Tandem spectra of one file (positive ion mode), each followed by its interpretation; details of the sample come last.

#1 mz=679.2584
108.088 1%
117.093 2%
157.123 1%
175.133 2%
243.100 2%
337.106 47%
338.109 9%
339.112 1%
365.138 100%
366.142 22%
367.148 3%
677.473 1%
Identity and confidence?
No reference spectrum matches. Tentative formulas, best first: C33H43O15+, score 0.52; C31H44NaO15+, score 0.12. Top candidate: [M+H]+ of C33H42O15. If C33H43O15+: fragments: 365.138 C22H21O5+, 337.106 C20H17O5+. Retention time: 540 s.

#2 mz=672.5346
89.062 41%
111.118 9% "C8H15+"
131.073 9%
133.087 100%
177.116 37%
197.229 17%
289.255 11% "C20H33O+"
337.108 13%
411.371 9%
459.279 9%
655.507 23%
669.370 9%
669.424 15%
669.473 21%
670.457 14%
672.531 37%
What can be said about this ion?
Best ion formula, uncertain: C38H74NO8+. This scan alone may not settle the call. Retention time: 483 s.

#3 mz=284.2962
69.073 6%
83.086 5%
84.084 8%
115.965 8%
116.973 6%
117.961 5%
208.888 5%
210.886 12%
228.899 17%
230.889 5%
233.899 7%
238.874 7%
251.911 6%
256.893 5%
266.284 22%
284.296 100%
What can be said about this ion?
Ion C18H38NO+, likely [M+H]+ of C18H37NO; structure open. Retention time: 559 s.

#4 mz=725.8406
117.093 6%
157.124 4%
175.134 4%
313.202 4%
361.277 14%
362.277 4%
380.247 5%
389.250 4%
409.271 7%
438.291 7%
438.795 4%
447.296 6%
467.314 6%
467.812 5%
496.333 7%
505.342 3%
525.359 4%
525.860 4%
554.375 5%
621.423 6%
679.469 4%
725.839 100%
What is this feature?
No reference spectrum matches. Formula: undetermined. Fragments with one fitting formula: 157.124 C9H17O2+, 117.093 C6H13O2+. Retention time: 570 s.

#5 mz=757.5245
99.082 1%
115.076 1% "C6H11O2+"
117.091 4% "C6H13O2+"
157.104 2%
157.123 1% "C9H17O2+"
175.134 3% "C9H19O3+"
184.074 3%
186.124 3% "C11H17NNa+"
233.177 2%
313.201 1%
331.207 2%
389.254 3%
445.239 1%
447.294 3% "C20H45N2NaO5P+"
505.336 3% "C23H51N2NaO6P+"
563.380 3%
621.420 3%
679.465 3%
737.510 3%
738.513 1%
755.567 2%
757.525 100% "C42H75N2NaO6P+ precursor"
Identity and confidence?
Best ion formula, uncertain: C42H75N2NaO6P+. This ion alone may not settle the call. Retention time: 565 s.

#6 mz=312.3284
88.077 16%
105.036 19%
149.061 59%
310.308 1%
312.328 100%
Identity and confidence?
Ion formula C20H42NO+; adduct and structure open. This scan alone may not settle the call. Retention time: 533 s.

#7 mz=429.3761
81.072 5%
95.087 7%
107.087 6% "C8H11+"
109.104 4%
121.103 6% "C9H13+"
133.102 5% "C10H13+"
135.117 8% "C10H15+"
147.118 11% "C11H15+"
149.095 4%
149.133 6% "C11H17+"
157.100 5% "C12H13+"
159.117 12% "C12H15+"
161.094 5%
173.132 6% "C13H17+"
175.112 16% "C12H15O+"
189.128 4% "C13H17O+"
271.207 4% "C19H27O+ (C10H22O lost)"
393.352 11% "C29H45+ (2 H2O lost)"
394.354 5%
411.366 30% "C29H47O+ (H2O lost)"
412.370 10%
429.376 100% "C29H49O2+ precursor"
What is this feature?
[M+H]+ of C29H48O2; a weak lead is CCC(CCC(C)C1CCC2C3C(=O)C=C4CC(O)CCC4(C)C3CCC12C)C(C)C or something close to it. Likely class: Steroids and steroid derivatives. Retention time: 564 s.
Structure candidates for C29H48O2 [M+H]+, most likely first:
CCC(CCC(C)C1CCC2C3C(=O)C=C4CC(O)CCC4(C)C3CCC12C)C(C)C: 35%
CCC(CCC(C)C1CCC2C3C(C=O)=C4CC(O)CCC4(C)C3CCC12C)C(C)C: 7%
Stigmastane-3,6-dione, CCC(CCC(C)C1CCC2C3CC(=O)C4CC(=O)CCC4(C)C3CCC12C)C(C)C: 5%
something else: 53%

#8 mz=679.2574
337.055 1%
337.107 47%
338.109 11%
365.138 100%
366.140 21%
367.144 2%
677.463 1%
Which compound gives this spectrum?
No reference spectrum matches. Tentative formulas, best first: C31H44NaO15+, score 0.11. Retention time: 551 s.

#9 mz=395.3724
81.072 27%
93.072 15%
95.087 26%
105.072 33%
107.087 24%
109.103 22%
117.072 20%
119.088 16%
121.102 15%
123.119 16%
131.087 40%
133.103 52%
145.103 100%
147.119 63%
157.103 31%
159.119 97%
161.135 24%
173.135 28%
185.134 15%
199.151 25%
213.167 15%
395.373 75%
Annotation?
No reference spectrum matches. Formula: undetermined. Fragments with one fitting formula: 121.102 C9H13+, 107.087 C8H11+, 95.087 C7H11+. Retention time: 476 s.

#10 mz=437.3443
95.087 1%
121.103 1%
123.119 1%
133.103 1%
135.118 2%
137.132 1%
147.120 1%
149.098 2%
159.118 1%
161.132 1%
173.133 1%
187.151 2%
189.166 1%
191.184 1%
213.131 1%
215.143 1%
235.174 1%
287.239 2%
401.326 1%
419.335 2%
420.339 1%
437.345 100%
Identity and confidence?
Best ion formula, uncertain: C30H45O2+. Retention time: 534 s.

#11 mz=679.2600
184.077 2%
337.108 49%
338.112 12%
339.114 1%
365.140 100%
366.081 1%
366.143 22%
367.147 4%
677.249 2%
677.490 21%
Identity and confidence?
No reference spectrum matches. Tentative formulas, best first: C33H43O15+, score 0.47. Retention time: 486 s.

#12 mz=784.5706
99.082 34% "C6H11O+"
108.086 17%
117.092 86% "C6H13O2+"
157.103 28% "C9H17S+"
157.124 24% "C9H17O2+"
175.134 60% "C9H19O3+"
184.074 100% "C5H15NO4P+"
186.123 46%
215.148 20% "C12H23OS+"
233.177 40%
291.218 16%
331.209 19%
389.253 78% "C24H37O2S+"
447.296 67% "C27H43O3S+"
448.298 23%
505.338 53%
563.380 53%
564.388 25% "C29H59NO5PS+"
621.425 46% "C36H62O6P+ (C8H21NS lost)"
622.426 16%
679.461 36%
737.510 32%
What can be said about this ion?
[M]+ of C44H83NO6PS; a weak lead is arachidonoyl monothiophosphatidylcholine, CCCCCC=CCC=CCC=CCC=CCCCC(=O)SC(COCCCCCCCCCCCCCCCC)COP(=O)(O)OCC[N+](C)(C)C or something close to it. This scan alone may not settle the call. Retention time: 578 s.
Structure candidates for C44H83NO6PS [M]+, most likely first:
arachidonoyl monothiophosphatidylcholine, CCCCCC=CCC=CCC=CCC=CCCCC(=O)SC(COCCCCCCCCCCCCCCCC)COP(=O)(O)OCC[N+](C)(C)C: 33%
something else: 67%

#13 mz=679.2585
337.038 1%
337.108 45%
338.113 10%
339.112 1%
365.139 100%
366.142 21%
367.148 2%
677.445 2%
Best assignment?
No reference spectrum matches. Tentative formulas, best first: C33H43O15+, score 0.52. Top candidate: [M+H]+ of C33H42O15. If C33H43O15+: fragments: 365.139 C22H21O5+, 337.108 C20H17O5+. Retention time: 517 s.

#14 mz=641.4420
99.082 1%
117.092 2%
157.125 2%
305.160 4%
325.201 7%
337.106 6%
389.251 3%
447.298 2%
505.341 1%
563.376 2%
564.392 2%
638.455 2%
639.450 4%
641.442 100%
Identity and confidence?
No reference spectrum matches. Formula: undetermined. Fragments with one fitting formula: 117.092 C6H13O2+, 99.082 C6H11O+. Retention time: 520 s.

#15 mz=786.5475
87.046 1%
115.076 1% "C6H11O2+"
117.092 6% "C6H13O2+"
157.105 2%
157.121 1% "C9H17O2+"
175.133 4% "C9H19O3+"
184.074 12%
186.124 3%
215.148 2%
233.179 2%
331.210 2%
389.252 4%
447.297 6%
448.299 2%
505.338 4%
563.380 4%
564.382 1%
621.421 5%
679.468 3%
680.467 2%
737.509 3%
786.547 100% "C44H78NNaO7P+ precursor"
Which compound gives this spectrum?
Best ion formula, uncertain: C44H78NNaO7P+. This ion alone may not settle the call. Retention time: 576 s.

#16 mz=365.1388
81.071 8% "C6H9+"
83.086 4% "C6H11+"
95.088 10%
105.037 5%
105.070 11% "C8H9+"
107.086 6% "C8H11+"
109.102 5% "C8H13+"
117.071 8% "C9H9+"
119.088 5%
121.102 4% "C9H13+"
131.086 12% "C10H11+"
133.103 14% "C10H13+"
145.103 23%
147.118 17% "C11H15+"
157.103 5%
159.119 23%
161.132 5%
173.135 7%
185.131 5%
199.149 5% "C15H19+ (C5H3NaO5 lost)"
213.165 5% "C16H21+ (C4HNaO5 lost)"
365.139 100% "C20H22NaO5+ precursor"
What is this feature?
Best ion formula, uncertain: C20H22NaO5+. This ion alone may not settle the call. Retention time: 526 s.

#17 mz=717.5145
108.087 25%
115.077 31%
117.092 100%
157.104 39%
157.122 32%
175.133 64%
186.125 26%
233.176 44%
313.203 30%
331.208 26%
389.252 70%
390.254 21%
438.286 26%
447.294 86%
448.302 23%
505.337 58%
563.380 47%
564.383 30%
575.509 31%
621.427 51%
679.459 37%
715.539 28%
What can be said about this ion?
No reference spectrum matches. Tentative formulas, best first: C39H73O11+, score 0.13. Fragments with one fitting formula: 115.077 C6H11O2+. Retention time: 553 s.

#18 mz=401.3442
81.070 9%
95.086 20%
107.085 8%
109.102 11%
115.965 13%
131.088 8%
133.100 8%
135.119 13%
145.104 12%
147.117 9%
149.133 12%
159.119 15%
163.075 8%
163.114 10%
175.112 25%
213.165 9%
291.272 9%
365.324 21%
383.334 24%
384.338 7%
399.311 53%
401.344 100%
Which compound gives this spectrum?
Ion formula C27H45O2+; adduct and structure open. This scan alone may not settle the call. Retention time: 538 s.

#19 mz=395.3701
81.072 24%
95.087 26% "C7H11+"
105.071 23% "C8H9+"
107.087 23% "C8H11+"
109.103 23% "C8H13+"
117.071 14% "C9H9+"
119.086 16% "C9H11+"
121.102 14% "C9H13+"
123.118 15% "C9H15+"
131.087 30% "C10H11+"
133.102 44% "C10H13+"
135.117 14% "C10H15+"
145.102 100% "C11H13+"
147.118 54% "C11H15+"
157.102 25% "C12H13+"
159.118 91% "C12H15+"
161.133 17% "C12H17+"
173.133 26% "C13H17+"
185.133 14% "C14H17+"
199.149 20% "C15H19+ (C14H28 lost)"
213.166 15% "C16H21+ (C13H26 lost)"
395.370 68% "C29H47+ precursor"
Annotation?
Ion C29H47+, likely [M+H-2H2O]+ of C29H50O2; structure open. Retention time: 555 s.

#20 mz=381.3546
81.072 31%
93.071 16% "C7H9+"
95.087 46%
105.072 18%
107.085 16% "C8H11+"
109.102 26% "C8H13+"
117.073 19%
119.086 19% "C9H11+"
131.086 30% "C10H11+"
133.102 50% "C10H13+"
135.117 17% "C10H15+"
145.102 100% "C11H13+"
147.117 58% "C11H15+"
157.104 17%
159.117 92% "C12H15+"
161.133 18% "C12H17+"
173.134 26% "C13H17+"
185.135 18%
199.151 18%
213.165 21% "C16H21+ (C12H24 lost)"
255.211 16% "C19H27+ (C9H18 lost)"
381.353 84% "C28H45+ precursor"
Best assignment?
Ion C28H45+, likely [M+H-2H2O]+ of C28H48O2; structure open. Retention time: 538 s.

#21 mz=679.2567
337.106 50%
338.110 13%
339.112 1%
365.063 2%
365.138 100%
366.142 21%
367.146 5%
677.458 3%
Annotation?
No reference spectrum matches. Tentative formulas, best first: C33H43O15+, score 0.39. Retention time: 550 s.

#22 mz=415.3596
81.073 6%
95.087 13% "C7H11+"
97.066 6% "C6H9O+"
107.051 9%
107.087 13% "C8H11+"
109.104 6%
123.117 8% "C9H15+"
135.116 8% "C10H15+"
137.135 7%
157.104 6%
159.119 15%
163.111 8% "C11H15O+"
171.120 6%
175.114 12%
187.149 6% "C14H19+"
201.133 6%
213.167 8%
379.340 9% "C28H43+ (2 H2O lost)"
397.347 20% "C28H45O+ (H2O lost)"
398.350 8%
413.324 6%
415.361 100% "C28H47O2+ precursor"
Which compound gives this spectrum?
Ion C28H47O2+, likely [M+H]+ of C28H46O2; structure open. This scan alone may not settle the call. Retention time: 552 s.
Structure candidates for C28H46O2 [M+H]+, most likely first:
7-Ketocampesterol, CC(C)C(C)CCC(C)C1CCC2C3C(=O)C=C4CC(O)CCC4(C)C3CCC12C: 16%
CCC(CCCC1CCC2C3C(=O)C=C4CC(O)CCC4(C)C3CCC12C)C(C)C: 9%
CC(CCCC(C)(C)C)C1CCC2C3C(=O)C=C4CC(O)CCC4(C)C3CCC12C: 6%
something else: 69%

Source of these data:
Source: Homo sapiens
MS platform: maXis
Preparation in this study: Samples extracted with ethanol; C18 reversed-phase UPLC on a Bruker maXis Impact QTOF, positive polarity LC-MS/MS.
This injection: material: oral cavity swab; clinical group: healthy late preterm infant; method: C18 RP-UPLC maXis Impact positive mode
Keywords: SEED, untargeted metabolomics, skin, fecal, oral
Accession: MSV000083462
